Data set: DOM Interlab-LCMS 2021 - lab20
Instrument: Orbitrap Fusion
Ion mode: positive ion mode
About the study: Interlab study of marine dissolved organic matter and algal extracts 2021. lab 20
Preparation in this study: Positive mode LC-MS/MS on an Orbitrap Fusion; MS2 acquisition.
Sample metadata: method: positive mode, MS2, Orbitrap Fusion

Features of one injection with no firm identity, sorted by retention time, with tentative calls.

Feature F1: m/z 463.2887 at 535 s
strong (>30%): 153.039 [C5H5N4O2+] 463.288 [C24H39N4O5+ precursor]
medium (5-30%): 279.229 [C18H31O2+ loss of C6H8N4O3] 431.262 [C23H35N4O4+ loss of CH4O]
weak (<5%): 121.100 123.116 125.095 127.111 133.100 135.116 153.126 154.023 165.126 169.121 203.126 261.219 286.140 311.256
Result: Ion formula probably C24H39N4O5+. (p = 0.51)

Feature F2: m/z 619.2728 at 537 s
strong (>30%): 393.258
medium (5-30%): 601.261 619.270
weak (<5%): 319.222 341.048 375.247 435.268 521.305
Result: Losses from the precursor: H2O to 601.261. Formula candidates: C27H48NaO12S+ 0.40. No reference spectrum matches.

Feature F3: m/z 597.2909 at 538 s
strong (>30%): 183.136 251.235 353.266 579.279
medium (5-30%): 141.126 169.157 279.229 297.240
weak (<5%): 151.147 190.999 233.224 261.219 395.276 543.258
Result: Losses from the precursor: H2O to 579.279. Formula candidates: C36H41N2O6+ 0.64. If right, neutral C36H40N2O6, [M+H]+. Under C36H41N2O6+: assigned ions: 579.279 C36H39N2O5+, 279.229 C18H31O2+, 251.235 C17H31O+, 183.136 C11H19O2+, 169.157 C11H21O+, 141.126 C9H17O+. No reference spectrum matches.

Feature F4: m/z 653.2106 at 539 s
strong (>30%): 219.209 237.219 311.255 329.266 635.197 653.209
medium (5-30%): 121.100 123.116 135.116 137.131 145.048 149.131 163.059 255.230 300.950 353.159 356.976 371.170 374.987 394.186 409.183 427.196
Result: Formula candidates: C24H37N4O17+ 0.57; C27H42ClN2O12S+ 0.09. If right, neutral C24H36N4O17, [M+H]+. Under C24H37N4O17+: peaks explained: 635.197 C24H35N4O16+, 409.183 C22H25N4O4+, 374.987 C6H7N4O15+, 356.976 C6H5N4O14+, 300.950 C2H5O17+, 255.230 C16H31O2+, 237.219 C16H29O+, 219.209 C16H27+, 163.059 C6H11O5+, 149.131 C11H17+, 145.048 C6H9O4+, 137.131 C10H17+, 135.116 C10H15+, 123.116 C9H15+, 121.100 C9H13+. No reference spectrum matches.

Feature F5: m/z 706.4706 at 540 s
strong (>30%): 544.417 [C30H58NO7+ loss of C6H10O5] 706.469 [C36H68NO12+ precursor]
medium (5-30%): 154.121 [C9H16NO+] 155.069 [C8H11O3+] 172.132 [C9H18NO2+] 196.132 [C11H18NO2+] 228.157 [C12H22NO3+] 246.168 [C12H24NO4+] 288.178 [C14H26NO5+] 306.188 [C14H28NO6+] 313.271 [C19H37O3+] 382.177 484.396 [C28H54NO5+] 509.343
weak (<5%): 155.105 184.072 241.141 [C13H21O4+] 259.151 308.141 [C23H18N+] 325.234 [C19H33O4+] 526.407 688.457
Result: Ion C36H68NO12+, likely [M+H]+ of C36H67NO12; structure open. (p = 0.83)

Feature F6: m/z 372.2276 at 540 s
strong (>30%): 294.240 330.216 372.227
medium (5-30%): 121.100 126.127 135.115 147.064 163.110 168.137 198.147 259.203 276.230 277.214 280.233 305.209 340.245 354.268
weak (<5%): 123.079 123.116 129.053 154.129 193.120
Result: Losses from the precursor: C2H2O to 330.216. Fragments with one fitting formula: 168.137 C10H18NO+, 163.110 C11H15O+, 147.064 C6H11O4+, 135.115 C10H15+, 126.127 C8H16N+, 121.100 C9H13+. Formula: undetermined. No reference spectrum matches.

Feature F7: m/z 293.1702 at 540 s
strong (>30%): 293.170 [C15H26NaO4+ precursor]
medium (5-30%): 149.095 [C10H13O+ loss of C5H13NaO3] 151.110 [C10H15O+ loss of C5H11NaO3] 163.110 [C11H15O+ loss of C4H11NaO3] 275.198
weak (<5%): 121.100 [C9H13+ loss of C6H13NaO4] 123.079 [C8H11O+ loss of C7H15NaO3] 131.084 [C10H11+ loss of C5H15NaO4] 133.100 [C10H13+ loss of C5H13NaO4] 135.079 [C9H11O+ loss of C6H15NaO3] 135.116 [C10H15+ loss of C5H11NaO4] 145.100 [C11H13+ loss of C4H13NaO4] 147.115 [C11H15+ loss of C4H11NaO4] 148.034 159.115 [C12H15+ loss of C3H11NaO4] 173.131 [C13H17+ loss of C2H9NaO4] 177.126 [C12H17O+ loss of C3H9NaO3] 229.072 247.203 252.088 257.188 261.194
Result: Ion C15H26NaO4+, likely [M+Na]+ of C15H26O4; structure open. This ion alone may not settle the call. (p = 0.89)

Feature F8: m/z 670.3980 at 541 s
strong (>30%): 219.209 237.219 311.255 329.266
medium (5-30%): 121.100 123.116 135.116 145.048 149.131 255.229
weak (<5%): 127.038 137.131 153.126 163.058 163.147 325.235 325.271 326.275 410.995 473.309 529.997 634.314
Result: Fragments with one fitting formula: 149.131 C11H17+, 145.048 C6H9O4+, 135.116 C10H15+, 123.116 C9H15+, 121.100 C9H13+. Formula: undetermined. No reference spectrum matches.
